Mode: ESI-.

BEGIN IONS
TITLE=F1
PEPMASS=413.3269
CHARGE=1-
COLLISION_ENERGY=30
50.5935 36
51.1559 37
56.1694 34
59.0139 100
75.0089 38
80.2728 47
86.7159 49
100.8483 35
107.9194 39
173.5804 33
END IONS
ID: Composition C24H45O5-; not identified further. Much of the strong signal is not assigned to this ion. The spectrum may be mixed. It comes off at 5.6 min.

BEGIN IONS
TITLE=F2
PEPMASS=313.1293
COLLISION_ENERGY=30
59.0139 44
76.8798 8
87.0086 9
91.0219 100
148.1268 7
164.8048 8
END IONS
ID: Composition C15H21O7-; not identified further. Another ion of the same compound would help confirm this. Much of the strong signal is not assigned to this ion. The spectrum may be mixed. It comes off at 5.6 min.

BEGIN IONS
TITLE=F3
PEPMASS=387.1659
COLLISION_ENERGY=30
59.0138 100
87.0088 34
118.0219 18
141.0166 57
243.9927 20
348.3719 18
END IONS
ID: Ion formula probably C18H27O9-. A better scan would help confirm this. The spectrum may be mixed. It comes off at 5.6 min.
Peaks: 87.0088 C3H3O3-; 59.0138 C2H3O2-

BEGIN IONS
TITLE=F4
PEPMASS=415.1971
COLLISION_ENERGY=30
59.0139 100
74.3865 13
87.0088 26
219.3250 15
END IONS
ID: Composition C20H31O9-; not identified further. The spectrum may be mixed. It comes off at 5.6 min.
Peaks: 87.0088 C3H3O3-; 59.0139 C2H3O2-

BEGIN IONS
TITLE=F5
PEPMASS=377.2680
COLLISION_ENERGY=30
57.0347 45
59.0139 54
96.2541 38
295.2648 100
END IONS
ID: Ion formula probably C23H37O4-. The spectrum may be mixed. It comes off at 5.6 min.
Peaks: 295.2648 C19H35O2-; 59.0139 C2H3O2-; 57.0347 C3H5O-

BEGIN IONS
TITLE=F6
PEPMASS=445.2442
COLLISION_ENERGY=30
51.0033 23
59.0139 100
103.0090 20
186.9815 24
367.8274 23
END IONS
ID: Ion formula probably C22H37O9-. A better scan would help confirm this. The spectrum may be mixed. It comes off at 5.6 min.
Peaks: 59.0139 C2H3O2-

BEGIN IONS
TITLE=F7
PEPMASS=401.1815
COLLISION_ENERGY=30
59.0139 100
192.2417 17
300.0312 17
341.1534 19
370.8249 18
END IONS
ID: Ion formula probably C19H29O9-. The spectrum may be mixed. It comes off at 5.6 min.
Peaks: 59.0139 C2H3O2-

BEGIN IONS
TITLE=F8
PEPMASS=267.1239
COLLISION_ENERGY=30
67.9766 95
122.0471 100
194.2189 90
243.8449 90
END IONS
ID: Ion formula probably C14H19O5-. Another ion of the same compound would help confirm this. The spectrum may be mixed. It comes off at 5.6 min.

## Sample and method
Organism: Caenorhabditis elegans
Acquired on: Thermo Orbitrap ID-X Tribrid
Material: whole worms (day 1 adults)
Time: day 1 adult
Genotype: osm-8(dr170) mutant
Medium: NGM plates with OP50, 51 mM NaCl
Method: negative mode lipidomics, C18
This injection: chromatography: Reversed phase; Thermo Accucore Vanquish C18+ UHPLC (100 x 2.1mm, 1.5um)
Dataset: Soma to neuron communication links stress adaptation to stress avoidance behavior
